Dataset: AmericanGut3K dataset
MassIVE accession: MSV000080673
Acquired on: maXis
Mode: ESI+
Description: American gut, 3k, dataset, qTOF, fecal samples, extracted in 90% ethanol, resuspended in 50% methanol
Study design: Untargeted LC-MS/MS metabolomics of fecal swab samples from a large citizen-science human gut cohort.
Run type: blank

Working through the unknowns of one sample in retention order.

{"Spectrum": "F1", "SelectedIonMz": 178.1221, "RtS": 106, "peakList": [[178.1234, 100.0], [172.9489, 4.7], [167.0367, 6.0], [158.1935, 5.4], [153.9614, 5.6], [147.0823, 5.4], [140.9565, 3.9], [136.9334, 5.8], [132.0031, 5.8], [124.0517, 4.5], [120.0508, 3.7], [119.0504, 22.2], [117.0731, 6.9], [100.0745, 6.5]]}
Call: C11H16NO+; most likely C11H15NO as [M+H]+. No structure assigned.

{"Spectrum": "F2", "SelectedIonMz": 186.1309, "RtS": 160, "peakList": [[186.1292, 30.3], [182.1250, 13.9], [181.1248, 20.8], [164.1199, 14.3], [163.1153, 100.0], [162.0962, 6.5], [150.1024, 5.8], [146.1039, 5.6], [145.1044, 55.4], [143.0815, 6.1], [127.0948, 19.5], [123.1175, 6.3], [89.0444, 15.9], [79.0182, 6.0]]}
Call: Fragments with one fitting formula: 123.1175 C9H15+. No confident formula. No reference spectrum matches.

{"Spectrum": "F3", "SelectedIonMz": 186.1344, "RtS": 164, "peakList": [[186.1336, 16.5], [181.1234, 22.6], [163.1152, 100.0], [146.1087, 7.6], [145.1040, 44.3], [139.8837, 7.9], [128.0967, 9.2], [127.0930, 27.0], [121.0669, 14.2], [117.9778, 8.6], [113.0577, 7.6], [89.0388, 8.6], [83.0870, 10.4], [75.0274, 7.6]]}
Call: No confident formula. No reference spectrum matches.

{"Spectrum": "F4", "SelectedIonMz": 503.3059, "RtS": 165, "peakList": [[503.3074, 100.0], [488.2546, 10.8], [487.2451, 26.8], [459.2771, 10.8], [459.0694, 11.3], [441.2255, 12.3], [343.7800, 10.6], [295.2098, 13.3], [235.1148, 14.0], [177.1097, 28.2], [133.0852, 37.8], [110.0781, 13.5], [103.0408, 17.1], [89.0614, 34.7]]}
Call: Likely undecaethylene glycol, OCCOCCOCCOCCOCCOCCOCCOCCOCCOCCOCCO (C22H46O12, [M+H]+). Some main peaks are unassigned, so the spectrum may be mixed.

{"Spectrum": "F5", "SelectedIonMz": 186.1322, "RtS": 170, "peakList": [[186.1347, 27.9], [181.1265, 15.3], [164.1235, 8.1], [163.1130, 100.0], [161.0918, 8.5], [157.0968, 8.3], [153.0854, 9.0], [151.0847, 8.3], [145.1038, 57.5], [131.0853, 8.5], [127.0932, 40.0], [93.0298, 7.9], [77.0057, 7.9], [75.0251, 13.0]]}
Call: No confident formula. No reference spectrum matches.

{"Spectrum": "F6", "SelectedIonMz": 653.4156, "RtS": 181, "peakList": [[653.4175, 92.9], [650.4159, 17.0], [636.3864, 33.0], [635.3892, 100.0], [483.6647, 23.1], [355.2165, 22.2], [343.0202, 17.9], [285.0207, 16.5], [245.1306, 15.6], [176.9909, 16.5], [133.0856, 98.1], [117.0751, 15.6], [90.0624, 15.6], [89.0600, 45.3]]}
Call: Losses from the precursor: NH3 to 636.3864. Fragments with one fitting formula: 89.0600 C4H9O2+. No confident formula. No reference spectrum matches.

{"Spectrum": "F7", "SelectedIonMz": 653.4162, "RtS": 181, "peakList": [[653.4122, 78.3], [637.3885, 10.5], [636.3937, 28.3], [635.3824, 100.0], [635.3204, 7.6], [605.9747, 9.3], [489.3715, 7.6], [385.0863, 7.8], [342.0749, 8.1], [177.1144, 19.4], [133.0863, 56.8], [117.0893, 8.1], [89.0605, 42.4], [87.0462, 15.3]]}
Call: Fragments with one fitting formula: 133.0863 C6H13O3+, 89.0605 C4H9O2+. No confident formula. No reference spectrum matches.

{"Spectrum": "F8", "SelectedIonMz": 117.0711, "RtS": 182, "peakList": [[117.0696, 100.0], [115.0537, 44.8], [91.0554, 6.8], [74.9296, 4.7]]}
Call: The ion is C9H9+.

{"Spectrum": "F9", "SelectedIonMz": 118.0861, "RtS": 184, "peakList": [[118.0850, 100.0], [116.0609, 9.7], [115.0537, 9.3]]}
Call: Tentative composition C5H12NO2+. This scan alone may not settle the call.

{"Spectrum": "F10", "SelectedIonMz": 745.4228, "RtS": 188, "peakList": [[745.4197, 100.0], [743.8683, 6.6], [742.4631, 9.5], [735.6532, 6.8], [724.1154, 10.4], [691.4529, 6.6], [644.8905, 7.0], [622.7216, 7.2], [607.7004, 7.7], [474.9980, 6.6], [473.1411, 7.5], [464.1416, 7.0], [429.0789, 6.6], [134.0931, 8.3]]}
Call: Tentative composition C32H66NaO17+. This scan alone may not settle the call.

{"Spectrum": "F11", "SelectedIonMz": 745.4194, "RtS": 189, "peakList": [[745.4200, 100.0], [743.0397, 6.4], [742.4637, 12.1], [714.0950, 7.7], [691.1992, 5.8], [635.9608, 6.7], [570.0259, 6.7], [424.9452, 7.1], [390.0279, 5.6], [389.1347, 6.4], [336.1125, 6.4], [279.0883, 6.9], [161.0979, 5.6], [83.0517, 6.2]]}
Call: Tentative composition C32H66NaO17+. This scan alone may not settle the call.

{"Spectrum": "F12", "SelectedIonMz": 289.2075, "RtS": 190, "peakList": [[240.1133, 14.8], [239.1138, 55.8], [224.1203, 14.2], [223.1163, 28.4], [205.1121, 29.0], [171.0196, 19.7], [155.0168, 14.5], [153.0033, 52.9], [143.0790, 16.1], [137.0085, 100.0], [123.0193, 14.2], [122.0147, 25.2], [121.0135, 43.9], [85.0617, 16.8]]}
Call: No confident formula. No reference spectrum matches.

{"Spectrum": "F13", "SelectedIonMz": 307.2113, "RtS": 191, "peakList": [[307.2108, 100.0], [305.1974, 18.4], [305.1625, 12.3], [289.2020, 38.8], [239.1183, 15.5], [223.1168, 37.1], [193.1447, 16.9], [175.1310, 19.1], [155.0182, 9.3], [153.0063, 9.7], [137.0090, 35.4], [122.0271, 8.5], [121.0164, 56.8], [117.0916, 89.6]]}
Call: Ranked ion formulas (unconfirmed): C16H27N4O2+ (53% of fragment height). Top candidate: [M+H]+ of C16H26N4O2. If C16H27N4O2+: fragment formulas: 289.2020 C16H25N4O+, 193.1447 C10H17N4+, 137.0090 C4HN4O2+, 117.0916 C6H13O2+. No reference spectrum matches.

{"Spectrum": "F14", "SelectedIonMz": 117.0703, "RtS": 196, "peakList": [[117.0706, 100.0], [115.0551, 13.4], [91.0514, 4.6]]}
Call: Tentative composition C9H9+. This scan alone may not settle the call.

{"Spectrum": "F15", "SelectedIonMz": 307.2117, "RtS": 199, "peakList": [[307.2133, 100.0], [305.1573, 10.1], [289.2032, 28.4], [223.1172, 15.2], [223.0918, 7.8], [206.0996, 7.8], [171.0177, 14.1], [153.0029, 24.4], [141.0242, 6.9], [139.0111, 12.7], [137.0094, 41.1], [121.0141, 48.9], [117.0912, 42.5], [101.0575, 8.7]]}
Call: Ranked ion formulas (unconfirmed): C16H27N4O2+ (51% of fragment height). Top candidate: [M+H]+ of C16H26N4O2. If C16H27N4O2+: peaks explained: 289.2032 C16H25N4O+, 223.1172 C10H15N4O2+, 137.0094 C4HN4O2+, 121.0141 C4HN4O+, 117.0912 C6H13O2+. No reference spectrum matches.

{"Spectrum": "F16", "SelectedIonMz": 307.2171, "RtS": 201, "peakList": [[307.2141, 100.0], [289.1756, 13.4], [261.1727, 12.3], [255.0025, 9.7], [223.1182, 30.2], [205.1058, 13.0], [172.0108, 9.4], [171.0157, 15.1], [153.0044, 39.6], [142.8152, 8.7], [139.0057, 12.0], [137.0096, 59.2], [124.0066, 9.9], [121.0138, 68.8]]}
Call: No confident formula. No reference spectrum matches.

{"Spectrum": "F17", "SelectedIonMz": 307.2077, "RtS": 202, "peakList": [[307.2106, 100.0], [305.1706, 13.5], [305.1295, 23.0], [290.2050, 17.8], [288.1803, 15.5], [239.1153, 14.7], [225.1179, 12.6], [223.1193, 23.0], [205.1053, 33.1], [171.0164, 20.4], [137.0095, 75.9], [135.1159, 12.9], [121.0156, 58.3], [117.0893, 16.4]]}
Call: Fragments with one fitting formula: 135.1159 C10H15+. No confident formula. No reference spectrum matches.

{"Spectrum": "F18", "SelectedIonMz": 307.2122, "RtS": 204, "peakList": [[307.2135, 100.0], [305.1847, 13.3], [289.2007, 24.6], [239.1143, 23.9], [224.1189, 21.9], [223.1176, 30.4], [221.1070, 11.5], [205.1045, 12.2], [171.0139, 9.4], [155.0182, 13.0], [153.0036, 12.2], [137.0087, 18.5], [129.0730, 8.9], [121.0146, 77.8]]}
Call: Losses from the precursor: H2O to 289.2007. Ranked ion formulas (unconfirmed): C16H27N4O2+ (35% of fragment height). Top candidate: [M+H]+ of C16H26N4O2. If C16H27N4O2+: fragment formulas: 289.2007 C16H25N4O+, 223.1176 C10H15N4O2+, 137.0087 C4HN4O2+, 121.0146 C4HN4O+. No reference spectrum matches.

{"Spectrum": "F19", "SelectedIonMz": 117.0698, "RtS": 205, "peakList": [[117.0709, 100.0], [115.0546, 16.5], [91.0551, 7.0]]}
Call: The ion is C9H9+.

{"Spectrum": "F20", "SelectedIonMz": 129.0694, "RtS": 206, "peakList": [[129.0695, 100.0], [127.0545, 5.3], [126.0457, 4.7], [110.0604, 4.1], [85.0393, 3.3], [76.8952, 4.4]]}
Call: Tentative composition C10H9+. This scan alone may not settle the call.

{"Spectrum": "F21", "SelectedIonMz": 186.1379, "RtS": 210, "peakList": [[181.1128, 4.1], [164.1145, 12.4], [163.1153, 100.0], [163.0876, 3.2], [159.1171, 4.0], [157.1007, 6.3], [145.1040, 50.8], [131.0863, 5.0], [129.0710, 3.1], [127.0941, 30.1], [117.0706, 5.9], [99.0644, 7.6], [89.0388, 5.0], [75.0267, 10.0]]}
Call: Fragments with one fitting formula: 157.1007 C12H13+. No confident formula. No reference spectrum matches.

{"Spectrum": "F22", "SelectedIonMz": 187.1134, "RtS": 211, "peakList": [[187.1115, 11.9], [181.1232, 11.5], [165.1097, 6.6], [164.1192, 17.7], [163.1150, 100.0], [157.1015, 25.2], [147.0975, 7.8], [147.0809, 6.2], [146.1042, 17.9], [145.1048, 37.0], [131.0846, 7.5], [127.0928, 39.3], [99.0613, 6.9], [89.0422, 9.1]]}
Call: Losses from the precursor: CH2O to 157.1015, C2H4O2 to 127.0928. Fragments with one fitting formula: 157.1015 C12H13+. No confident formula. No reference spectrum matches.

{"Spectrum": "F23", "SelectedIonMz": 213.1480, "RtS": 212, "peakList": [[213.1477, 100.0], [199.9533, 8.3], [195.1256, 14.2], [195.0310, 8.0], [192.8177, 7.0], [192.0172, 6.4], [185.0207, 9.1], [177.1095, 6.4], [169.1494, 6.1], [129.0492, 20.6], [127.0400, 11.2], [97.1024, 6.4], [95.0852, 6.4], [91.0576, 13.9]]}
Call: The ion is C12H21O3+. This scan alone may not settle the call.

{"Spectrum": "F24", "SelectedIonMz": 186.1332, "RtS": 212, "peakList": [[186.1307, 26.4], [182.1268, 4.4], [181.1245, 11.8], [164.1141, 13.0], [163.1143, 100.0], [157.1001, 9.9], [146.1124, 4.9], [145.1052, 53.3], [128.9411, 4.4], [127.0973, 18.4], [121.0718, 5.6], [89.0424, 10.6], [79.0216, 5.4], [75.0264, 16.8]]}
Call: Fragments with one fitting formula: 127.0973 C5H11N4+. No confident formula. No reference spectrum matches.

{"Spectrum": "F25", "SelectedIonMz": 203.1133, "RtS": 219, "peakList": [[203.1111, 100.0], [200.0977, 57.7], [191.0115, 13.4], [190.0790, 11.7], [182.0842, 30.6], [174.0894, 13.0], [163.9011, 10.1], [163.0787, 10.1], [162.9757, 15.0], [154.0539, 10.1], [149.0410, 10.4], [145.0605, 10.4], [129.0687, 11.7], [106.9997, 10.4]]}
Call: Fragments with one fitting formula: 145.0605 C5H9N2O3+. No confident formula. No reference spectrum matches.

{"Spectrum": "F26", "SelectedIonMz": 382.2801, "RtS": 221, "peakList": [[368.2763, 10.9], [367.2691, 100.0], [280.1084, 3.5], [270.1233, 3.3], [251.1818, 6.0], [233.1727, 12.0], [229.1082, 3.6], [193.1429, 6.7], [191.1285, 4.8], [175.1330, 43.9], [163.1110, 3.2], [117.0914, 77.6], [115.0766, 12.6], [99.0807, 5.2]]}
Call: Ranked ion formulas (unconfirmed): C18H40NO7+ (55% of fragment height). Top candidate: [M+NH4]+ of C18H36O7. If C18H40NO7+: peaks explained: 193.1429 C9H21O4+, 191.1285 C9H19O4+, 175.1330 C9H19O3+, 117.0914 C6H13O2+, 99.0807 C6H11O+. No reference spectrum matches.

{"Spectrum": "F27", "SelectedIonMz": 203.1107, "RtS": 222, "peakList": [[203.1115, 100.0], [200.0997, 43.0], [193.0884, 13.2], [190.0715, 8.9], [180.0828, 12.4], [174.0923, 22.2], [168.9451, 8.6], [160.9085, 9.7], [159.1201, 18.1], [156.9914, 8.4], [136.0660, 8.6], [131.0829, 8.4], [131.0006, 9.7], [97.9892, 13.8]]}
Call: Losses from the precursor: CO2 to 159.1201. No confident formula. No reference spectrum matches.

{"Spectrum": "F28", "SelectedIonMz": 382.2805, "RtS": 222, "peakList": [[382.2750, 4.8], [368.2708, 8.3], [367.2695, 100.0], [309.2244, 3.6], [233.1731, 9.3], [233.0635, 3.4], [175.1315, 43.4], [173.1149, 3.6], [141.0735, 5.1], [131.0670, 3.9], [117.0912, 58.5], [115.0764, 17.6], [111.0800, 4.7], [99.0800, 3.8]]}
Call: Ranked ion formulas (unconfirmed): C18H40NO7+ (52% of fragment height). Top candidate: [M+NH4]+ of C18H36O7. If C18H40NO7+: fragments: 233.1731 C12H25O4+, 175.1315 C9H19O3+, 117.0912 C6H13O2+, 111.0800 C7H11O+. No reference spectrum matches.

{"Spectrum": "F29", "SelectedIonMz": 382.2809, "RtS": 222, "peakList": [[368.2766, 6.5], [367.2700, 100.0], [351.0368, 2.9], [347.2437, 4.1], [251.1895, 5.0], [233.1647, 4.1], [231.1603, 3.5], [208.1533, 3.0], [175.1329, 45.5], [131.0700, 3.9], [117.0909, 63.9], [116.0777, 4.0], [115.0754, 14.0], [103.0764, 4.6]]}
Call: Fragments with one fitting formula: 115.0754 C6H11O2+. Ranked ion formulas (unconfirmed): C18H40NO7+ (67% of fragment height). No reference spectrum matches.
